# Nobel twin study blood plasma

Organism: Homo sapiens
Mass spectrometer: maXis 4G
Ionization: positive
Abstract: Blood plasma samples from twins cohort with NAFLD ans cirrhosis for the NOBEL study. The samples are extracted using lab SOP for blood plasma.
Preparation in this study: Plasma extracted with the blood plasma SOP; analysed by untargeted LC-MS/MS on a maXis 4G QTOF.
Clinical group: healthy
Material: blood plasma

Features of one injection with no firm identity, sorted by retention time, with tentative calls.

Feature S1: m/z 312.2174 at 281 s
> 50 %: [312.2172 [precursor]]
15–50 %: [85.0288 [C4H5O2+]]
4–15 %: [151.1129 [C10H15O+],231.0441,230.0376,253.1405,144.1015 [C7H14NO2+]]
≤ 4 %: [251.1285,110.1049,109.1010 [C8H13+],84.0803 [C5H10N+],133.0982,266.0156,300.1731,310.2050,115.0613,294.0081,232.0378,303.9371,123.1172 [C9H15+],274.7558,197.9782,169.1250,130.1623,99.0799,150.1029,179.0361,270.7824]
-> Ion C17H30NO4+, likely [M+H]+ of C17H29NO4; structure open.

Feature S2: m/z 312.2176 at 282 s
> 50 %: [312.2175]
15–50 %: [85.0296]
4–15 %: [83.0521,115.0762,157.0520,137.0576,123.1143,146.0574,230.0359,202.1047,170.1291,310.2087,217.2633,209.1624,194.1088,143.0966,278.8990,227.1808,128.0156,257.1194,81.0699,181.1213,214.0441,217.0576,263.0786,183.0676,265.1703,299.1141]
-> Ion formula C17H30NO4+; adduct and structure open. This scan alone may not settle the call.

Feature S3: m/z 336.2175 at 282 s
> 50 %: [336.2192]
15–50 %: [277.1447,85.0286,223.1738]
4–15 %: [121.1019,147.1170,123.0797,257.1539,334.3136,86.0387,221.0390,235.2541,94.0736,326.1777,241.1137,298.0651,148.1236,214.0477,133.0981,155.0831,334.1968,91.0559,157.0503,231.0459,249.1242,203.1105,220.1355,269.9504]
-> Ion formula C19H30NO4+; adduct and structure open.

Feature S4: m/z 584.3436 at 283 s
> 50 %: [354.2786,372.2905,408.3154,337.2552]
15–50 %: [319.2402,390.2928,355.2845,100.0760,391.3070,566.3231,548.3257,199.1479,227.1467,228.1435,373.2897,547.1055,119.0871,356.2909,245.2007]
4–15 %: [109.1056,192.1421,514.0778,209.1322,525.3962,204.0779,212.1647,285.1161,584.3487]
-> Ion formula C30H50NO10+; adduct and structure open.

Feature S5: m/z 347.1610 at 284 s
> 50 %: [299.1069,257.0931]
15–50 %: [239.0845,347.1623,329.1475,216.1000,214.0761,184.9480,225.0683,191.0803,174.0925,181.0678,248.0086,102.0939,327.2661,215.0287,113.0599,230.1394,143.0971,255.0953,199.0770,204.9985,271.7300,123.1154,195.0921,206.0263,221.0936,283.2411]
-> Ion formula C18H23N2O5+; adduct and structure open. This scan alone may not settle the call.

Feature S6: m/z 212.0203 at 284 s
> 50 %: [212.0207 [precursor]]
15–50 %: [167.9938 [C7H6NS2+],194.0094 [C9H8NS2+]]
4–15 %: [165.9790 [C7H4NS2+]]
≤ 4 %: [168.9972,136.0214 [C7H6NS+],195.0138,169.9881,196.0068,135.0150]
-> Tentatively 2-(1,3-benzothiazol-2-ylsulfanyl)ethanol, OCCSc1nc2ccccc2s1 (C9H9NOS2, [M+H]+). Likely class: Benzothiazoles.
Chance of each structure for C9H9NOS2 [M+H]+: 2-(1,3-benzothiazol-2-ylsulfanyl)ethanol, OCCSc1nc2ccccc2s1 (50%); 1-(1,3-benzothiazol-2-ylsulfanyl)ethanol, CC(O)Sc1nc2ccccc2s1 (3%); 2-(2,1-benzothiazol-3-ylsulfanyl)ethanol, OCCSc1snc2ccccc12 (3%); something else (44%)

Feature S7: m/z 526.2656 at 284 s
> 50 %: [350.2318 [C20H32NO4+]]
15–50 %: [351.2356]
4–15 %: [102.0921 [C5H12NO+],350.1771,123.0426,351.1859,348.2158,526.2651 [precursor]]
≤ 4 %: [249.1475,163.0781]
-> Ion formula probably C26H40NO10+.

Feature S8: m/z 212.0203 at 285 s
> 50 %: [212.0209 [precursor]]
15–50 %: [167.9939 [C7H6NS2+],194.0096 [C9H8NS2+]]
4–15 %: [165.9768]
≤ 4 %: [168.9958,135.0149,195.0110,136.0242,169.9877]
-> Tentatively 2-(1,3-benzothiazol-2-ylsulfanyl)ethanol, OCCSc1nc2ccccc2s1 (C9H9NOS2, [M+H]+). This scan alone may not settle the call.
Chance of each structure for C9H9NOS2 [M+H]+: 2-(1,3-benzothiazol-2-ylsulfanyl)ethanol, OCCSc1nc2ccccc2s1 (68%); 1-(1,3-benzothiazol-2-ylsulfanyl)ethanol, CC(O)Sc1nc2ccccc2s1 (3%); 2-(2,1-benzothiazol-3-ylsulfanyl)ethanol, OCCSc1snc2ccccc12 (3%); something else (26%)

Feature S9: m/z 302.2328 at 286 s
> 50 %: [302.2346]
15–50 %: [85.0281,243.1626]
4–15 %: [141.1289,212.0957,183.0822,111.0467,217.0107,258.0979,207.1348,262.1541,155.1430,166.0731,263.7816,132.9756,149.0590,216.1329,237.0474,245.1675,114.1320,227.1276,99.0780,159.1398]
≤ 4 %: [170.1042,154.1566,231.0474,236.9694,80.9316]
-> Ion formula probably C16H32NO4+.

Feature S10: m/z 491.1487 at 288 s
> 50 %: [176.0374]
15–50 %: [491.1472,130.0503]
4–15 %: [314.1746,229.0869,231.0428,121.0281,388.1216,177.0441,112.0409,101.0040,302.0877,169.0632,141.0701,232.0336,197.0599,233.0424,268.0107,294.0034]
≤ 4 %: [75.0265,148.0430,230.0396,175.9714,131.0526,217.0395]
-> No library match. No confident formula. Small ions: 141.0701 C11H9+, 130.0503 C5H8NO3+.

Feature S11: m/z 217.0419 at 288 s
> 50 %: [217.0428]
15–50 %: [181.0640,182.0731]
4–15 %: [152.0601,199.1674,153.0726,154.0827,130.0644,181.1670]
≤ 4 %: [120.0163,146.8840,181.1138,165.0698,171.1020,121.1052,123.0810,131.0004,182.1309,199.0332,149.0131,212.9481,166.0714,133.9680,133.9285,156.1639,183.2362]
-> Ion formula probably C13H10ClO+.

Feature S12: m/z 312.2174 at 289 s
> 50 %: [312.2158 [precursor]]
15–50 %: [85.0283 [C4H5O2+]]
4–15 %: [144.1020 [C7H14NO2+],123.1176 [C9H15+],240.0607,109.0981,254.1505,83.0838,218.1201,220.0321,298.1314]
≤ 4 %: [157.1025,293.0940,180.0849,193.1232 [C12H17O2+],210.1113,227.1170,253.1492,295.0546,86.0296,252.1286,255.1589 [C14H23O4+],159.0625,135.1244,151.1133,168.2023,255.8275,147.1120]
-> Ion C17H30NO4+, likely [M+H]+ of C17H29NO4; structure open.

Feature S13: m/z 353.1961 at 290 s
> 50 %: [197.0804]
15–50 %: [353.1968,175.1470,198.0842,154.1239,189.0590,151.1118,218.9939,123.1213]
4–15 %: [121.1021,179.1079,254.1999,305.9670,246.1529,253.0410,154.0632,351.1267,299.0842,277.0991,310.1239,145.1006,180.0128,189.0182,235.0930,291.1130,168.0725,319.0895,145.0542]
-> Ion formula probably C19H29O6+. This scan alone may not settle the call.

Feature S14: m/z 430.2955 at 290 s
> 50 %: [216.0302,430.2930]
15–50 %: [412.2853,337.2539,413.2870,355.2621]
4–15 %: [147.1182,231.1766,187.1496,338.2553,107.0864,319.2459,313.1560,304.1946,121.0981,159.1167,76.0378,217.0336,199.1494,175.1134,119.0843,213.1601,133.1009,105.0715,81.0708,239.0297,109.1006,233.0352]
-> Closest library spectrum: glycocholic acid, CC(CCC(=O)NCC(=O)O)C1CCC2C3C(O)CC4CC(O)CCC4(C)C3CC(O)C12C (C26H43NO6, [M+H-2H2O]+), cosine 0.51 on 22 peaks; too weak to name it. No confident formula. Neutral losses: H2O to 412.2853. Small ions: 159.1167 C12H15+, 133.1009 C10H13+, 107.0864 C8H11+, 81.0708 C6H9+.

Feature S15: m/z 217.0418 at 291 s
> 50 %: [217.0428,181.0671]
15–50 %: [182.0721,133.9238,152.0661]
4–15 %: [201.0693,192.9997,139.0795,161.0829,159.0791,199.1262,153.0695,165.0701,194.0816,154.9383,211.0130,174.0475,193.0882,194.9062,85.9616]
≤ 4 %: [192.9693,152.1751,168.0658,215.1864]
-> Ion formula probably C13H10ClO+. This scan alone may not settle the call.

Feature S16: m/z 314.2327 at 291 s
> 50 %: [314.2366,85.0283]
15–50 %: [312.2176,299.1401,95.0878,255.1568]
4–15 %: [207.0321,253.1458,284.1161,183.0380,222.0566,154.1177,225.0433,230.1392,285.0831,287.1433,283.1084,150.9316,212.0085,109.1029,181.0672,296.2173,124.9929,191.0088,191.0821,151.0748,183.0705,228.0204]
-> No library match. No confident formula. Small ions: 85.0283 C4H5O2+.

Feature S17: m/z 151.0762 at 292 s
> 50 %: [107.0856 [C8H11+],151.0749 [precursor]]
15–50 %: [91.0545 [C7H7+]]
4–15 %: [105.0697 [C8H9+],108.0854,133.0633]
≤ 4 %: [109.0635,111.9702,114.9543]
-> Ion formula C9H11O2+; adduct and structure open. This scan alone may not settle the call.

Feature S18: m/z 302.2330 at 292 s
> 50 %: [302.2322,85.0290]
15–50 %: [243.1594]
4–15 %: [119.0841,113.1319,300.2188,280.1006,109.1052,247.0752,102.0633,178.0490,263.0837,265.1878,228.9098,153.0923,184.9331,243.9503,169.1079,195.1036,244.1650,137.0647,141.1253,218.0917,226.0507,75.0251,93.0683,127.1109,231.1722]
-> Ion formula probably C16H32NO4+.

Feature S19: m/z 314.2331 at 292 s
> 50 %: [314.2334 [precursor],85.0277 [C4H5O2+]]
15–50 %: [151.0764 [C9H11O2+],312.2183,255.1579]
4–15 %: [243.0571,107.0858 [C8H11+],299.1424,239.0681,267.0772,233.0386,144.1054,85.0656 [C5H9O+],242.8132,97.0635,135.0857,231.0617,269.2352,297.1232,225.0437,189.0220,133.0682,225.0990,229.0248,283.1185,211.1080,86.0374,161.0341]
-> Ion formula probably C17H32NO4+. Likely class: Fatty Acyls.
